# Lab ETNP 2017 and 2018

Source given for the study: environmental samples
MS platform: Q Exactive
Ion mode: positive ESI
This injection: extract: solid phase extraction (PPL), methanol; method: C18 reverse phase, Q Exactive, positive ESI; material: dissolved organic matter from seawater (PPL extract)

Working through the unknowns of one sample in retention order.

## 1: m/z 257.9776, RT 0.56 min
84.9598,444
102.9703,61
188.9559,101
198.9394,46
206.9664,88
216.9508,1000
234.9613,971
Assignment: Likely inorganic or metal-containing ion. Confidence 0.80.

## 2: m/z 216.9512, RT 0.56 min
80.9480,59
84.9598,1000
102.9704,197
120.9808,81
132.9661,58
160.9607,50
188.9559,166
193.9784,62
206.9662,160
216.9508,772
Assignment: Likely inorganic or metal-containing ion. Confidence 0.80.

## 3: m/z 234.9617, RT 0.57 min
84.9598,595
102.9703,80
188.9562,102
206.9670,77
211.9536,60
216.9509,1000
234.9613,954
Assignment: Likely inorganic or metal-containing ion. Confidence 0.80.

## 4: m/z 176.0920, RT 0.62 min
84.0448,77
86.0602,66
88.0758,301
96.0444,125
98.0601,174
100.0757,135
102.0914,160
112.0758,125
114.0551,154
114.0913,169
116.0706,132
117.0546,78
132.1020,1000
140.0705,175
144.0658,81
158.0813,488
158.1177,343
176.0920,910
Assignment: Peaks explained: 158.0813 C7H12NO3+, 132.1020 C6H14NO2+, 88.0758 C4H10NO+. Ion C7H14NO4+, likely [M+H]+ of C7H13NO4; structure open. Confidence 0.75.

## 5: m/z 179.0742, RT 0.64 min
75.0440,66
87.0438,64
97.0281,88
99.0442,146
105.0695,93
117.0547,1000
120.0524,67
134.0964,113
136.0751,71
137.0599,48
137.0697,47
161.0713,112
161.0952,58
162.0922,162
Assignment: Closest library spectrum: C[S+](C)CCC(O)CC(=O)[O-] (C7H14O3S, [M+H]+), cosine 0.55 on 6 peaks; too weak to name it. Ranked ion formulas (unconfirmed): C7H15O3S+, score 0.10. Small ions: 117.0547 C5H9O3+, 105.0695 C8H9+, 75.0440 C3H7O2+.

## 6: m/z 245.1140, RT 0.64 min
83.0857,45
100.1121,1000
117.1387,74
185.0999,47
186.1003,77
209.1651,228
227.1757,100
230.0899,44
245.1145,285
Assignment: Peaks explained: 100.1121 C6H14N+, 83.0857 C6H11+. Likely Palythine, COC1=C(NCC(=O)O)CC(O)(CO)CC1=N (C10H16N2O5, [M+H]+). Confidence 0.72.
Structure candidates for C10H16N2O5 [M+H]+, most likely first: Palythine, COC1=C(NCC(=O)O)CC(O)(CO)CC1=N (72%); none of these (28%)

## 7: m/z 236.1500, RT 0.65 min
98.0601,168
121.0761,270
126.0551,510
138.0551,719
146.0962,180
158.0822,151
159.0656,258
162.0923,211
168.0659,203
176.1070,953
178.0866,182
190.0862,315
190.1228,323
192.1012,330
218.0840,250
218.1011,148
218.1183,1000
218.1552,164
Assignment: Small ions: 121.0761 C7H9N2+.

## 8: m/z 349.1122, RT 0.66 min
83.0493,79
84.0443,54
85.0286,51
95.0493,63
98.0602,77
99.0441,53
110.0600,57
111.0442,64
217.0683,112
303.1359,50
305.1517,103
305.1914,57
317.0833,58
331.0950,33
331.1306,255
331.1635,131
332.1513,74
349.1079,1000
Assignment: Small ions: 111.0442 C6H7O2+, 98.0602 C5H8NO+, 83.0493 C5H7O+.

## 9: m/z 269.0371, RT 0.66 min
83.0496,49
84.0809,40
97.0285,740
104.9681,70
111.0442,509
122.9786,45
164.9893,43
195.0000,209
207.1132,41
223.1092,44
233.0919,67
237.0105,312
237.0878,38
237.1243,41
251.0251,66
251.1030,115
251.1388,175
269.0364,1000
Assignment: Ranked ion formulas (unconfirmed): C16H10ClO2+, score 0.10. Mass differences fit CH4O to 237.0105.

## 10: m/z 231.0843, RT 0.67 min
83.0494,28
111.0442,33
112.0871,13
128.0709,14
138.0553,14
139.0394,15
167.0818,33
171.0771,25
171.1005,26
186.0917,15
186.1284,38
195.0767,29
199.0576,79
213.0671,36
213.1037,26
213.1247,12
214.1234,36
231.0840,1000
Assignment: Ion formula C8H16NaO6+; adduct and structure open. A better scan would help confirm this.

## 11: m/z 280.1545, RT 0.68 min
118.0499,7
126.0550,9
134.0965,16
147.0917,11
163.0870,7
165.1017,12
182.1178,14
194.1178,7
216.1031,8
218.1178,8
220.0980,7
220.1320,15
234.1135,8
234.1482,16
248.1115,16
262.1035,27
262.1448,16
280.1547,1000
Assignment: Fragments: 262.1448 C15H20NO3+, 234.1482 C14H20NO2+, 182.1178 C10H16NO2+, 134.0965 C9H12N+. Tentative composition C15H22NO4+.

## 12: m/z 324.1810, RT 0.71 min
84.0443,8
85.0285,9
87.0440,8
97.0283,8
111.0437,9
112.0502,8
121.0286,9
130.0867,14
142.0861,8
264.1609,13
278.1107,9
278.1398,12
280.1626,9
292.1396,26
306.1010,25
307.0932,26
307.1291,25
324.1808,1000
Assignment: Tentative composition C17H26NO5+. Another ion of the same compound would help confirm this. Confidence 0.57.

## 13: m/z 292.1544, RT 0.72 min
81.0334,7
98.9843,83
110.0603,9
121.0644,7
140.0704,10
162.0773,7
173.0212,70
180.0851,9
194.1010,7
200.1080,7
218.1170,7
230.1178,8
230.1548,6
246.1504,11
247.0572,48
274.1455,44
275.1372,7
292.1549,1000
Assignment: Fragments: 230.1178 C14H16NO2+, 140.0704 C7H10NO2+, 121.0644 C8H9O+, 110.0603 C6H8NO+. Tentative composition C16H22NO4+.

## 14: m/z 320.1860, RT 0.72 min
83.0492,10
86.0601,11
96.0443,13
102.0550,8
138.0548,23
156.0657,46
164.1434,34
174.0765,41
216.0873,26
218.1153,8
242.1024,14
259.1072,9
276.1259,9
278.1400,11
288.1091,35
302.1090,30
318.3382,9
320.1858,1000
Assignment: Peaks explained: 174.0765 C7H12NO4+, 164.1434 C11H18N+, 156.0657 C7H10NO3+, 138.0548 C7H8NO2+, 96.0443 C5H6NO+, 86.0601 C4H8NO+. Tentative composition C18H26NO4+. Confidence 0.85.

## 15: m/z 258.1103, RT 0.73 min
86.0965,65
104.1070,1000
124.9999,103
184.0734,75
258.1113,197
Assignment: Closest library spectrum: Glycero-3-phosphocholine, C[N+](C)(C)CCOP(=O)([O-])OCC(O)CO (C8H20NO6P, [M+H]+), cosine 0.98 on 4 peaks; too weak to name it. Ranked ion formulas (unconfirmed): C8H21NO6P+, score 0.71; C10H21KNO4+, score 0.17. Assuming C8H21NO6P+: main product ions: 184.0734 C5H15NO4P+, 124.9999 C2H6O4P+, 104.1070 C5H14NO+.

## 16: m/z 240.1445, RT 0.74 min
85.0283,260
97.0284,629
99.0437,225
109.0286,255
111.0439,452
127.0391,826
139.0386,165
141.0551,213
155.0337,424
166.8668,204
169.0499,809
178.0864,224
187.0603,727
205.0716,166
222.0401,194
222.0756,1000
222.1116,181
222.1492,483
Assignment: No confident match or formula.

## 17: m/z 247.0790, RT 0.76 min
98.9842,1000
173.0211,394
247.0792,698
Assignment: Tentative composition C8H16NaO7+. Confidence 0.64.

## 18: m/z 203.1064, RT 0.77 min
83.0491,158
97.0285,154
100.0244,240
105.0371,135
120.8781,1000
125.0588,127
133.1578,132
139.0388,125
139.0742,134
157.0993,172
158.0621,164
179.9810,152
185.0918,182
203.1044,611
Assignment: Tentative composition C13H15O2+. Another ion of the same compound would help confirm this.

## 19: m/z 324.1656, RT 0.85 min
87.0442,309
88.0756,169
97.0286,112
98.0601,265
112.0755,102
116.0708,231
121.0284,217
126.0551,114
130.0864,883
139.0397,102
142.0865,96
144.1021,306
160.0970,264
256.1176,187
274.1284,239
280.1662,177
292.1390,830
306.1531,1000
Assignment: Main product ions: 292.1390 C12H22NO7+, 160.0970 C7H14NO3+, 144.1021 C7H14NO2+, 130.0864 C6H12NO2+, 98.0601 C5H8NO+, 87.0442 C4H7O2+. Ion C13H26NO8+, likely [M+H]+ of C13H25NO8; structure open. Confidence 0.89.

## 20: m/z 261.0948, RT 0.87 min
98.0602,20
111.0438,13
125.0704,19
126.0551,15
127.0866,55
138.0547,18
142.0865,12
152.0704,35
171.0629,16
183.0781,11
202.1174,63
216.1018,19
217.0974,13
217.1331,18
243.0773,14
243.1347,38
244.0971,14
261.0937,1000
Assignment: Tentative composition C9H18NaO7+. A better scan would help confirm this.

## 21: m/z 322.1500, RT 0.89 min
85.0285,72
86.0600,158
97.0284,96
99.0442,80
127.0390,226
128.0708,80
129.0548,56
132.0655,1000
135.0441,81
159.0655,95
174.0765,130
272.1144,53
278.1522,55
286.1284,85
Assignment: Ion C13H24NO8+, likely [M+H]+ of C13H23NO8; structure open. A better scan would help confirm this. Confidence 0.80.

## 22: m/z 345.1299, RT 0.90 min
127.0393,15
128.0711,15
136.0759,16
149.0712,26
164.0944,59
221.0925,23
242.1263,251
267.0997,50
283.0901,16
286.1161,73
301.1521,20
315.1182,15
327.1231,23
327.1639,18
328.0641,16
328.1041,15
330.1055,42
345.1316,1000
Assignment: Ranked ion formulas (unconfirmed): C14H21N2O8+, score 0.65. If right, neutral C14H20N2O8, [M+H]+. Assuming C14H21N2O8+: assigned ions: 315.1182 C13H19N2O7+, 221.0925 C11H13N2O3+, 149.0712 C8H9N2O+, 136.0759 C8H10NO+, 128.0711 C6H10NO2+, 127.0393 C6H7O3+.

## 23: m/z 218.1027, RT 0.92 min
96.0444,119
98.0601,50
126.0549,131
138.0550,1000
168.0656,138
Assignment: Main product ions: 168.0656 C8H10NO3+, 138.0550 C7H8NO2+, 126.0549 C6H8NO2+, 98.0601 C5H8NO+, 96.0444 C5H6NO+. Tentatively COC1C(CO)OC(O)C(NC(C)=O)C1O or a related isomer (C9H17NO6, [M+H-H2O]+). Likely class: Organooxygen compounds. Confidence 0.50.
Structure candidates for C9H17NO6 [M+H-H2O]+, most likely first: COC1C(CO)OC(O)C(NC(C)=O)C1O (16%); COC1C(O)C(CO)OC(O)C1NC(C)=O (16%); COCC1OC(O)C(NC(C)=O)C(O)C1O (9%); Methyl 2-acetamido-2-deoxy-glucopyranoside, COC1OC(CO)C(O)C(O)C1NC(C)=O (7%); none of these (52%)

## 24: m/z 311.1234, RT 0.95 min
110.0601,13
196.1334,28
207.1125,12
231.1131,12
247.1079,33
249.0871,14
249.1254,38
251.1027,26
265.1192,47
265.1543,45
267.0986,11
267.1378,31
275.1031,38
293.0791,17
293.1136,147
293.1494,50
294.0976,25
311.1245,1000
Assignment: Peaks explained: 293.1136 C14H17N2O5+, 275.1031 C14H15N2O4+, 265.1192 C13H17N2O4+, 251.1027 C12H15N2O4+, 247.1079 C13H15N2O3+, 196.1334 C11H18NO2+. Ion C14H19N2O6+, likely [M+H]+ of C14H18N2O6; structure open. Confidence 0.82.
Structure candidates for C14H18N2O6 [M+H]+, most likely first: O=C(O)CCCCN=CC=C1C=C(C(=O)O)NC(C(=O)O)C1 (19%); none of these (81%)

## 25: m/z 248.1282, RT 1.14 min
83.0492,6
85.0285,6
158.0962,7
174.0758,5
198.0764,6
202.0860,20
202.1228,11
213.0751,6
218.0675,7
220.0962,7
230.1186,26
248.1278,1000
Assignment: Assigned ions: 220.0962 C12H14NO3+, 202.1228 C13H16NO+, 202.0860 C12H12NO2+, 158.0962 C11H12N+, 85.0285 C4H5O2+, 83.0492 C5H7O+. Ion formula C14H18NO3+; adduct and structure open. Confidence 0.97.
